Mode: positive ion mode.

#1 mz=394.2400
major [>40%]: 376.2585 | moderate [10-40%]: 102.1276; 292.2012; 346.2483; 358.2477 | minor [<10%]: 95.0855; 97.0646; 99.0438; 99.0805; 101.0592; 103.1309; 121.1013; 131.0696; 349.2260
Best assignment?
Small ions: 121.1013 C9H13+, 102.1276 C6H16N+, 99.0805 C6H11O+. Observed at 333 s.

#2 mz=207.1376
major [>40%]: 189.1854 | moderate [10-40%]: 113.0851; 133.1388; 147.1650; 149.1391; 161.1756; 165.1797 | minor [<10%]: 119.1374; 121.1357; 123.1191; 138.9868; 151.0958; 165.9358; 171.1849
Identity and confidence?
Ion formula C13H19O2+; adduct and structure open. A better scan would help confirm this. Much of the strong signal is not assigned to this ion. Observed at 334 s.

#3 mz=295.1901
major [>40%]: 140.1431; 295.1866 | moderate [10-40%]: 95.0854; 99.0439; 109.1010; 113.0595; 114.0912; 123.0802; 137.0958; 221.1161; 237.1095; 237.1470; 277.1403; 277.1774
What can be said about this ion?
Small ions: 140.1431 C9H18N+, 109.1010 C8H13+, 95.0854 C7H11+. Observed at 335 s.

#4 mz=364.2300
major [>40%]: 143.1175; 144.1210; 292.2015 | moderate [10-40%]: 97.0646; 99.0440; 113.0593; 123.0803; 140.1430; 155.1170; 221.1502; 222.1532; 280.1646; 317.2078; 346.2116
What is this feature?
Small ions: 140.1430 C9H18N+. Observed at 339 s.

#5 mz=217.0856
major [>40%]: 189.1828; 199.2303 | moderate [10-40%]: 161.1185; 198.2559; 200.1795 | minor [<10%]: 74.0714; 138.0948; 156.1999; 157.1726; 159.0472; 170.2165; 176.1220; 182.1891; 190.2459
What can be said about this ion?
Ion formula C13H13O3+; adduct and structure open. A better scan would help confirm this. Much of the strong signal is not assigned to this ion. Observed at 341 s.

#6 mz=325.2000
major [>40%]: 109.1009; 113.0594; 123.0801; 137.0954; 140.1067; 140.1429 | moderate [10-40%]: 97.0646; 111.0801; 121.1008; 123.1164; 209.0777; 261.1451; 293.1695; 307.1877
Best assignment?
Small ions: 140.1429 C9H18N+, 123.1164 C9H15+, 121.1008 C9H13+, 109.1009 C8H13+. Observed at 342 s.

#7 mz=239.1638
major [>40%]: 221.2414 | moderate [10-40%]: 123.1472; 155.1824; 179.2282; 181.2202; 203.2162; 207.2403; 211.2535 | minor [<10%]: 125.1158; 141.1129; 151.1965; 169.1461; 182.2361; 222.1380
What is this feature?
Ion formula C14H23O3+; adduct and structure open. A better scan would help confirm this. Much of the strong signal is not assigned to this ion. Observed at 344 s.

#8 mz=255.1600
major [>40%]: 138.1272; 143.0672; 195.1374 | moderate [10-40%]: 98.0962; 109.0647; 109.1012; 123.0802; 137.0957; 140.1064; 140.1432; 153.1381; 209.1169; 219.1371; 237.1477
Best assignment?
Ion formula probably C14H23O4+. Another ion of the same compound would help confirm this. Observed at 347 s.
Fragment ions: 109.0647 C7H9O+ loss of C7H14O3 | 109.1012 C8H13+ loss of C6H10O4 | 123.0802 C8H11O+ loss of C6H12O3 | 137.0957 C9H13O+ loss of C5H10O3 | 195.1374 C12H19O2+ loss of C2H4O2 | 209.1169 C12H17O3+ loss of C2H6O | 219.1371 C14H19O2+ loss of 2 H2O | 237.1477 C14H21O3+ loss of H2O

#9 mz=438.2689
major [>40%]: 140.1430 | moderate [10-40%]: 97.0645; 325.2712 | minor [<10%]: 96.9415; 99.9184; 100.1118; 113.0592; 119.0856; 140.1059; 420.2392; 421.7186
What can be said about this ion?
Small ions: 140.1430 C9H18N+, 119.0856 C9H11+, 100.1118 C6H14N+. Observed at 348 s.

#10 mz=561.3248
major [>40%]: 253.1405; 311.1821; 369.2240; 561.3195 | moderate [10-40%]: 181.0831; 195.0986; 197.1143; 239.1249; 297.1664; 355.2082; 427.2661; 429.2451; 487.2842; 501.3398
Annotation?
Ion formula probably C26H50NaO11+. Observed at 350 s.
Fragment ions: 181.0831 C8H14NaO3+ | 195.0986 C9H16NaO3+ | 197.1143 C9H18NaO3+ | 239.1249 C11H20NaO4+ | 253.1405 C12H22NaO4+ | 297.1664 C14H26NaO5+ | 311.1821 C15H28NaO5+ | 355.2082 C17H32NaO6+ | 369.2240 C18H34NaO6+ loss of C8H16O5 | 429.2451 C20H38NaO8+ loss of C6H12O3 | 487.2842 C23H44NaO9+ loss of C3H6O2 | 561.3195 precursor

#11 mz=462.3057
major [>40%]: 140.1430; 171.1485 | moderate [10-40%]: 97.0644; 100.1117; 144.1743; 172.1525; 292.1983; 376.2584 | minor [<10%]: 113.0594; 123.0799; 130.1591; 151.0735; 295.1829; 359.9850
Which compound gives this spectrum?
Small ions: 144.1743 C9H22N+, 140.1430 C9H18N+, 130.1591 C8H20N+, 100.1117 C6H14N+. Observed at 351 s.

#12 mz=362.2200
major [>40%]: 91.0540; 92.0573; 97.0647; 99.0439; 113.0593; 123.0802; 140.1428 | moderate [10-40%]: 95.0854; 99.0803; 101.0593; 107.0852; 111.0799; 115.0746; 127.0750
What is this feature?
Small ions: 140.1428 C9H18N+, 107.0852 C8H11+, 95.0854 C7H11+, 91.0540 C7H7+. Often a marker: 91.0540 (benzyl or tropylium); isomers are possible. Observed at 352 s.

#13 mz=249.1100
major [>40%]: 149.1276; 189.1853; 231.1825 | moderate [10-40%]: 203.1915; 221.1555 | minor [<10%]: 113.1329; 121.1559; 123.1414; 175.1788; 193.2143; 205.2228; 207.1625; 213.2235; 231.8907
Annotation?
Ion formula C14H17O4+; adduct and structure open. A better scan would help confirm this. Much of the strong signal is not assigned to this ion. Observed at 355 s.

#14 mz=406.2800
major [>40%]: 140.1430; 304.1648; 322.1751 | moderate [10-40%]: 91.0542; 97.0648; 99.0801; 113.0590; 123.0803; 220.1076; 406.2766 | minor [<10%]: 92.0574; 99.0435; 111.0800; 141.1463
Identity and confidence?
Small ions: 140.1430 C9H18N+, 97.0648 C6H9O+, 91.0542 C7H7+. Often a marker: 91.0542 (benzyl or tropylium); isomers are possible. Observed at 355 s.

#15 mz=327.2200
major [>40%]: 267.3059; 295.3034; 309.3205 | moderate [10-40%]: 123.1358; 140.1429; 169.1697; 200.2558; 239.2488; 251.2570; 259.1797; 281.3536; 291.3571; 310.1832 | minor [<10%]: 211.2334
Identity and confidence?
Small ions: 169.1697 C10H21N2+, 140.1429 C9H18N+. Observed at 356 s.

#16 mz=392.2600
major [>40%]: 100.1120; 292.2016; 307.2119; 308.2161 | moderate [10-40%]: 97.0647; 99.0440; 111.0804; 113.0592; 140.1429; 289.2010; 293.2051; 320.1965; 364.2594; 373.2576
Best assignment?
Small ions: 140.1429 C9H18N+, 100.1120 C6H14N+. Observed at 359 s.

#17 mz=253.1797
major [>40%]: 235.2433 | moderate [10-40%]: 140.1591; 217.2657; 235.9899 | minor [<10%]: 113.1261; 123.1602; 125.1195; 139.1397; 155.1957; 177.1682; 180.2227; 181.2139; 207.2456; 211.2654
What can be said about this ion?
Ion formula C15H25O3+; adduct and structure open. A better scan would help confirm this. Much of the strong signal is not assigned to this ion. Observed at 359 s.

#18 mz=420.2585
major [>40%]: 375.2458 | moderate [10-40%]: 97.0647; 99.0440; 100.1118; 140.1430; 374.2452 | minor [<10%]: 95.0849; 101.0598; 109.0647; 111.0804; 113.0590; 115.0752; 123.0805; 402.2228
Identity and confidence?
Small ions: 140.1430 C9H18N+, 123.0805 C8H11O+, 111.0804 C7H11O+, 100.1118 C6H14N+, 95.0849 C7H11+. Observed at 359 s.

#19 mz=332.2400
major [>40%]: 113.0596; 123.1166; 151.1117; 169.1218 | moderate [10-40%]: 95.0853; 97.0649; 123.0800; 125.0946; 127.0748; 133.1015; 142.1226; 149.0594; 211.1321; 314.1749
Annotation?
Small ions: 133.1015 C10H13+, 123.1166 C9H15+, 97.0649 C6H9O+, 95.0853 C7H11+. Candidate ion formulas, none certain: C17H34NO5+, score 0.13. Observed at 362 s.

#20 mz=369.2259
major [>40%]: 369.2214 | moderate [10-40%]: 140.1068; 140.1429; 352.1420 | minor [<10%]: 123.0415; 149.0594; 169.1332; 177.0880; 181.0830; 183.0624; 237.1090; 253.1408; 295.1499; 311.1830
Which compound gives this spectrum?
Small ions: 140.1429 C9H18N+. Observed at 363 s.

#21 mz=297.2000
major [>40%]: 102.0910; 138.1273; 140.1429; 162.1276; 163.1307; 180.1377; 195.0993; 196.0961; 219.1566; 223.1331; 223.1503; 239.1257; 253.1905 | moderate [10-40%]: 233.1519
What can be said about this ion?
Small ions: 162.1276 C11H16N+, 140.1429 C9H18N+, 138.1273 C9H16N+. Observed at 366 s.

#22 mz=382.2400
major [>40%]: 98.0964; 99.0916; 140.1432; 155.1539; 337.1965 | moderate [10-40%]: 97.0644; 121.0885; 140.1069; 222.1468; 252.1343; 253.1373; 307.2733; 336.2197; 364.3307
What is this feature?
Small ions: 155.1539 C9H19N2+, 140.1432 C9H18N+, 99.0916 C5H11N2+, 98.0964 C6H12N+. Observed at 369 s.

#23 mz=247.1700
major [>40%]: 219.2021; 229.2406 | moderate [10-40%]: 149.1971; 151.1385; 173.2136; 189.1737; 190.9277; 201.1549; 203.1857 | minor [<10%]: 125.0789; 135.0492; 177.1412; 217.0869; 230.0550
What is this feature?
Ion formula probably C16H23O2+. A better scan would help confirm this. Much of the strong signal is not assigned to this ion. Observed at 370 s.

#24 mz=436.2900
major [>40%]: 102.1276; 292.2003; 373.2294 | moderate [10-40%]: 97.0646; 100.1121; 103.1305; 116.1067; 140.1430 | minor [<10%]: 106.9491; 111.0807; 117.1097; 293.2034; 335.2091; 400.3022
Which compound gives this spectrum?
Small ions: 140.1430 C9H18N+, 111.0807 C7H11O+, 102.1276 C6H16N+, 100.1121 C6H14N+. Observed at 370 s.

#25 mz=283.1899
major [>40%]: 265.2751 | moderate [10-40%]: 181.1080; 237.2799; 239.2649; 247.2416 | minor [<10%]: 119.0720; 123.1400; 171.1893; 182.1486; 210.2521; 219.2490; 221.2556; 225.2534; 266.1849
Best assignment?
Ion formula probably C16H27O4+. A better scan would help confirm this. Much of the strong signal is not assigned to this ion. Observed at 374 s.

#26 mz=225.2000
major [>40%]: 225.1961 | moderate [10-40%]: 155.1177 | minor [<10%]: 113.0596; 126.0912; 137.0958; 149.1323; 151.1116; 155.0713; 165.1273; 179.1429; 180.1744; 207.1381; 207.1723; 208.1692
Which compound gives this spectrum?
No annotation. Observed at 379 s.

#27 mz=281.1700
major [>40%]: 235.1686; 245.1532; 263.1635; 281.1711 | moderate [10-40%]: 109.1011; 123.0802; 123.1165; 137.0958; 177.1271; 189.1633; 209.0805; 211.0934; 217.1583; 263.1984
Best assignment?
Small ions: 109.1011 C8H13+. Observed at 381 s.

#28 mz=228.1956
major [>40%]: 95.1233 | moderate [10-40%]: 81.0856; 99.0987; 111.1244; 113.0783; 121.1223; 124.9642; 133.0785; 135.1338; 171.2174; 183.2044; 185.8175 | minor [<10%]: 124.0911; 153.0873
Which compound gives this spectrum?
Ion formula probably C13H26NO2+. Much of the strong signal is not assigned to this ion. Observed at 383 s.

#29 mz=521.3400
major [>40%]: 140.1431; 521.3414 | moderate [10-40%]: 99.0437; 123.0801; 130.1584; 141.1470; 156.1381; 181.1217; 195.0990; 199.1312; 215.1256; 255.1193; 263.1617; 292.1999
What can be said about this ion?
Small ions: 140.1431 C9H18N+, 130.1584 C8H20N+. Observed at 383 s.

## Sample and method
Sample origin: Homo sapiens
Instrument: LTQ Orbitrap Velos
Run details: method: lipidomics LC-MS/MS positive mode, HSS T3 column, LTQ Orbitrap Velos; material: primary human airway epithelial cells; time: 12 h; treatment: mock infection
Study: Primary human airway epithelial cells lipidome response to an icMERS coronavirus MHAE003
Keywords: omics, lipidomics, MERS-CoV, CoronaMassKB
